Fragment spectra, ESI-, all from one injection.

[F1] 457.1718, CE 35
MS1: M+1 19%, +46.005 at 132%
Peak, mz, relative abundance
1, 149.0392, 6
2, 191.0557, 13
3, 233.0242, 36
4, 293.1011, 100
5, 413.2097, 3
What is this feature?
Best ion formula, uncertain: C21H29O11-. Elutes at 2710 s.

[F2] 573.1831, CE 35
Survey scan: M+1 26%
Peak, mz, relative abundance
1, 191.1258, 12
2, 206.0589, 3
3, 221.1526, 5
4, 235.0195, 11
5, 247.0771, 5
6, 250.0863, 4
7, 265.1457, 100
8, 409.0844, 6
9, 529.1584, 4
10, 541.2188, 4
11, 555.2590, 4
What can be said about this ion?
Unknown. Elutes at 2646 s.

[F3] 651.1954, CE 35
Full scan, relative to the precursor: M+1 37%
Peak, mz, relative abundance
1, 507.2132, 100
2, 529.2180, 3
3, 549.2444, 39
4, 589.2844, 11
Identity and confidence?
Best ion formula, uncertain: C30H35O16-. A better scan would help confirm this. Some main peaks are unassigned, so the spectrum may be mixed. Elutes at 2543 s.

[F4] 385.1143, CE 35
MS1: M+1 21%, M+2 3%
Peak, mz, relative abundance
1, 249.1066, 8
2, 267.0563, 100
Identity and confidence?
Best ion formula, uncertain: C17H21O10-. A better scan would help confirm this. Some main peaks are unassigned, so the spectrum may be mixed. Elutes at 2612 s.

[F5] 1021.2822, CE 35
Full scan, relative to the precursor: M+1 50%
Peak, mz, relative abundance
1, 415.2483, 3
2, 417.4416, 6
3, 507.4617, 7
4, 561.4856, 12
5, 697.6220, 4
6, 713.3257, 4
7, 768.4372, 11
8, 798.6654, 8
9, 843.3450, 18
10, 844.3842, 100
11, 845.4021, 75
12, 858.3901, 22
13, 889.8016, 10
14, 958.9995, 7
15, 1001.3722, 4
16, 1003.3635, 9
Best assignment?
Best ion formula, uncertain: C46H53O26-. A better scan would help confirm this. Some main peaks are unassigned, so the spectrum may be mixed. Elutes at 2794 s.

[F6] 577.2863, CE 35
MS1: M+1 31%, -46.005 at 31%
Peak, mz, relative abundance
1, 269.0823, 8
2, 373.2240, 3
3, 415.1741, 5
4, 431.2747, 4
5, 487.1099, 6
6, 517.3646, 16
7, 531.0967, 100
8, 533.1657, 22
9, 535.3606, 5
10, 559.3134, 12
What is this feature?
Best ion formula, uncertain: C27H45O13-. Some main peaks are unassigned, so the spectrum may be mixed. Elutes at 2866 s.

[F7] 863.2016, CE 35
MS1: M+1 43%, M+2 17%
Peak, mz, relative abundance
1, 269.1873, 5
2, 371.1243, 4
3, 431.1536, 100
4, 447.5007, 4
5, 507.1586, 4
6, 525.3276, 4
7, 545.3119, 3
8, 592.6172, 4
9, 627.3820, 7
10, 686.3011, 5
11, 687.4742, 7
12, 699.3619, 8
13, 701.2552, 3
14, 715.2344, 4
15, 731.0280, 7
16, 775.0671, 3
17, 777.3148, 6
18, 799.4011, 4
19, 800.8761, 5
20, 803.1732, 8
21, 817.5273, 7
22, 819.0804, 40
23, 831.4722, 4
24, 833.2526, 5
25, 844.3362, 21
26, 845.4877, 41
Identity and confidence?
Best ion formula, uncertain: C42H39O20-. A better scan would help confirm this. Some main peaks are unassigned, so the spectrum may be mixed. Elutes at 2876 s.

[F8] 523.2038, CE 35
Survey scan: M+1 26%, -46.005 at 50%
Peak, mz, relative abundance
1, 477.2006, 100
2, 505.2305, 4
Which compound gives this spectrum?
Ranked ion formulas (unconfirmed): C23H31N4O10- (63% of fragment height). Elutes at 2397 s.

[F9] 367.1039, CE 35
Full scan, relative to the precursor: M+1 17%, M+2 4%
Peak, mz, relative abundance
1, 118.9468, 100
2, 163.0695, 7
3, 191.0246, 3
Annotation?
Ranked ion formulas (unconfirmed): C20H22Cl2FO- (68% of fragment height). Elutes at 2581 s.

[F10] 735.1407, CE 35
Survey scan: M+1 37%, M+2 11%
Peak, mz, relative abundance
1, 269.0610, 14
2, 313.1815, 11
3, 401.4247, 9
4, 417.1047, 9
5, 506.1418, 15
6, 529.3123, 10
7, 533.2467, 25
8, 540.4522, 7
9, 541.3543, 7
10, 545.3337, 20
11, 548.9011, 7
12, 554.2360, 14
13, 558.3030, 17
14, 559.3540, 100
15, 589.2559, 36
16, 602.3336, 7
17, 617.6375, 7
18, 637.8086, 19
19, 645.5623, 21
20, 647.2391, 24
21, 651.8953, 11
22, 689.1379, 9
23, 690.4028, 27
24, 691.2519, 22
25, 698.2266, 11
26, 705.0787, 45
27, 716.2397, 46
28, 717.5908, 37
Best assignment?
Best ion formula, uncertain: C32H31O20-. Some main peaks are unassigned, so the spectrum may be mixed. Elutes at 3044 s.

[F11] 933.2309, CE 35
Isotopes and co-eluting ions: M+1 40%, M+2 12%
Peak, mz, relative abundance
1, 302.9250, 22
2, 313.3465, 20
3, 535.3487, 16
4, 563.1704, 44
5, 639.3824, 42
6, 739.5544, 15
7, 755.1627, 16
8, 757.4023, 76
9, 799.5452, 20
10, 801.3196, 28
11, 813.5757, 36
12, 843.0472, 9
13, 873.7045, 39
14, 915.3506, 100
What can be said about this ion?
Likely formula C42H46O24 ([M-H]-, ion C42H45O24-). Some main peaks are unassigned, so the spectrum may be mixed. Elutes at 2563 s.

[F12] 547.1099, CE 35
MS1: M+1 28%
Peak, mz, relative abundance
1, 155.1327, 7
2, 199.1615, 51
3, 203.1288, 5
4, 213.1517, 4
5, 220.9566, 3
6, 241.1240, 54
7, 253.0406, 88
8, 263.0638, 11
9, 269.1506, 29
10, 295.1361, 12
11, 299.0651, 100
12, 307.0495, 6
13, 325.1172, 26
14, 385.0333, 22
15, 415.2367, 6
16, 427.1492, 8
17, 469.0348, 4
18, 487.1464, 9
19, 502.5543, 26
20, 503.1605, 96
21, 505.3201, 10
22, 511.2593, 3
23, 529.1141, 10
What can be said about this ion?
Best ion formula, uncertain: C25H23O14-. A better scan would help confirm this. Some main peaks are unassigned, so the spectrum may be mixed. Elutes at 3100 s.

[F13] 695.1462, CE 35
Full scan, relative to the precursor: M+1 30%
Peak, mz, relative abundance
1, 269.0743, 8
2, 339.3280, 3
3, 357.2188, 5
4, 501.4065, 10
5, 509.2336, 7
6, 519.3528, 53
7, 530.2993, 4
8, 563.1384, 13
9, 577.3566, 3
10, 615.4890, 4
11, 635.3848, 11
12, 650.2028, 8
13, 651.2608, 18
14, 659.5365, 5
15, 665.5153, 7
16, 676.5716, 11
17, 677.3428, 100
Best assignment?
Best ion formula, uncertain: C30H31O19-. Some main peaks are unassigned, so the spectrum may be mixed. Elutes at 2689 s.

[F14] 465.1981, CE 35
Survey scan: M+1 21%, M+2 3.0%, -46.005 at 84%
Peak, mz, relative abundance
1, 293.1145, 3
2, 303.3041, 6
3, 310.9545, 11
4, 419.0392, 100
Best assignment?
Best ion formula, uncertain: C20H33O12-. A better scan would help confirm this. Some main peaks are unassigned, so the spectrum may be mixed. Elutes at 2843 s.

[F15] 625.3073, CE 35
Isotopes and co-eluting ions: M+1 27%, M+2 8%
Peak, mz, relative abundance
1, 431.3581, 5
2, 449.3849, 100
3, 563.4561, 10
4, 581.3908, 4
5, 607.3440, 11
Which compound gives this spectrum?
Ranked ion formulas (unconfirmed): C29H53O10S2- (59% of fragment height). Top candidate: [M-H]- of C29H54O10S2. Elutes at 2949 s.

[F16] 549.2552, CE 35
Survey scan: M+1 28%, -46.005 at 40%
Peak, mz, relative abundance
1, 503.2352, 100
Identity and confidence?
Best ion formula, uncertain: C25H41O13-. A better scan would help confirm this. Some main peaks are unassigned, so the spectrum may be mixed. Elutes at 2702 s.

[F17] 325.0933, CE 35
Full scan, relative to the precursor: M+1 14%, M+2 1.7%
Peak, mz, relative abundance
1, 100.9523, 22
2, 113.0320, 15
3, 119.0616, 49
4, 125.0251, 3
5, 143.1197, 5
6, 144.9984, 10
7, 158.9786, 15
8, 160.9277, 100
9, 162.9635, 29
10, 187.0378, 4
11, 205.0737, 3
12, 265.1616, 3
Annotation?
Best ion formula, uncertain: C15H17O8-. A better scan would help confirm this. Some main peaks are unassigned, so the spectrum may be mixed. Elutes at 2336 s.

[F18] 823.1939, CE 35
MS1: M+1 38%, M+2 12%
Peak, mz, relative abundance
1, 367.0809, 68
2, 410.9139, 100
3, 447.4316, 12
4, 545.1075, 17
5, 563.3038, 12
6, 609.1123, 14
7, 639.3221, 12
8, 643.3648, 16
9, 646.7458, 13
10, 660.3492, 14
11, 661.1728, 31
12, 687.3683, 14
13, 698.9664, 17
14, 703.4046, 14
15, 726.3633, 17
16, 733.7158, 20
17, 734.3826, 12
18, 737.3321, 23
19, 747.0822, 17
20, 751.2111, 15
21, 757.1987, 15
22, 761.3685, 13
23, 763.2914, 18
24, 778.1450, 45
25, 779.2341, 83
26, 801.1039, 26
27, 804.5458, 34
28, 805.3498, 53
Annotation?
Best ion formula, uncertain: C36H39O22-. Some main peaks are unassigned, so the spectrum may be mixed. Elutes at 2483 s.

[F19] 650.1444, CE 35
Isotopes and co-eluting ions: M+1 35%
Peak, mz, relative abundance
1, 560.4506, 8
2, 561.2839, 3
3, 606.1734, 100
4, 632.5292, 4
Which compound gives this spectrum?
Ranked ion formulas (unconfirmed): C40H25FNO5S- (54% of fragment height). Elutes at 2910 s.

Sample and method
Listed for the study as a whole: Petroselinum crispum, blank sample
Instrument: LTQ-FT (Thermo Fisher Scientific)
Run details: treatment: greenhouse grown, 15N labeled; tissue: shoot; organism: Petroselinum crispum; cultivar: Paramount
Project: LC-MS analysis of parsley
Repository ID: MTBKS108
